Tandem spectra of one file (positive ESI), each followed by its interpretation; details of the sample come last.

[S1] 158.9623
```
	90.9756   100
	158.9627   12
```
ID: Likely inorganic or metal-containing ion. A better scan would help confirm this. (p = 0.60). Elutes at 9.8 min.

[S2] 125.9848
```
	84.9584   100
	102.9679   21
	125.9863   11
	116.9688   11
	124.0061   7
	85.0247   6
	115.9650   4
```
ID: Likely inorganic or metal-containing ion. (p = 0.80). Elutes at 10.0 min.

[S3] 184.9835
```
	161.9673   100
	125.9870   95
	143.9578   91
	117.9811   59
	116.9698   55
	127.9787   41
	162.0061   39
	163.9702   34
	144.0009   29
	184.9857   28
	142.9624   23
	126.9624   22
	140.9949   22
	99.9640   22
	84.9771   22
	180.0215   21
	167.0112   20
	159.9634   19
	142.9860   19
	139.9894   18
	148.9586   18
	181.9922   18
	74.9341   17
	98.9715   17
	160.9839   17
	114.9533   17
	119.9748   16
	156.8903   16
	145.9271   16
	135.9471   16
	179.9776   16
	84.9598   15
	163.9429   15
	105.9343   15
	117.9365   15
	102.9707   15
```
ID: Likely inorganic or metal-containing ion. A better scan would help confirm this. (p = 0.76). Elutes at 10.0 min.

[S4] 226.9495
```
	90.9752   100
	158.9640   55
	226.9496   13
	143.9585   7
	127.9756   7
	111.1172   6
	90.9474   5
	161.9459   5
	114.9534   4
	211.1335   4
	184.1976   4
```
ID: Likely inorganic or metal-containing ion. (p = 0.80). Elutes at 9.8 min.

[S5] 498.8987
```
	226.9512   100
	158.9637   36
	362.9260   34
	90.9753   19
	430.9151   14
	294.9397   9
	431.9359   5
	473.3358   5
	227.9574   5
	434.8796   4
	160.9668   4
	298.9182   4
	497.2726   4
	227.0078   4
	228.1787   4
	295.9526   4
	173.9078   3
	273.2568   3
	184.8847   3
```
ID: Likely inorganic or metal-containing ion. (p = 0.80). Elutes at 9.9 min.

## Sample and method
Sample origin: Homo sapiens
Instrument: maXis
Study design: Molecular traces left on hands and phones were sampled from volunteers, repeated 4 months after a first collection. The study asks how stable personal skin and lifestyle chemistry is on hands and phones over time.
Material: hand skin swab
Extract: ethanol-water (1:1)
Method: maXis Impact, ESI positive
Time: 4 months after first collection (Time2)
Data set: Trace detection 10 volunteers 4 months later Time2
